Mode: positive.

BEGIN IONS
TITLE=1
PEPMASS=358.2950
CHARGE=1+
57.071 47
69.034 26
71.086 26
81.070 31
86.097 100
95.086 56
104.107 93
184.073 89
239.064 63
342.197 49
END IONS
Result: Fragments with one fitting formula: 104.107 C5H14NO+, 95.086 C7H11+, 86.097 C5H12N+, 81.070 C6H9+, 71.086 C5H11+, 57.071 C4H9+. Often a marker: 104.107 (choline); isomers are possible. No formula scored well. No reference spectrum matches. RT = 433 s

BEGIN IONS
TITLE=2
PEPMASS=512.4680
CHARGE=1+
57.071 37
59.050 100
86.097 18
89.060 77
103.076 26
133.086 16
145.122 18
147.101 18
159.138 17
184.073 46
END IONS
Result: Fragments with one fitting formula: 89.060 C4H9O2+, 86.097 C5H12N+, 59.050 C3H7O+, 57.071 C4H9+. Often a marker: 89.060 (polyethylene glycol unit); isomers are possible. No formula scored well. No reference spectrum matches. RT = 433 s

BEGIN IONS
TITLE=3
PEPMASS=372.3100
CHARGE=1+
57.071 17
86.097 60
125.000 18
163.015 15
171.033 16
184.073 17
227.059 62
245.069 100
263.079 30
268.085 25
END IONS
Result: Composition C21H42NO4+; not identified further. A better scan would help confirm this. Much of the strong signal is not assigned to this ion. RT = 433 s

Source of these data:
Acquired on: Q Exactive
Preparation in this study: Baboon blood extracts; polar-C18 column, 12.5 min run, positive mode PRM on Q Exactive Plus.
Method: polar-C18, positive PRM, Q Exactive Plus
Run type: pooled QC
Project: Massive UTEP BB Pos PRM 04192019
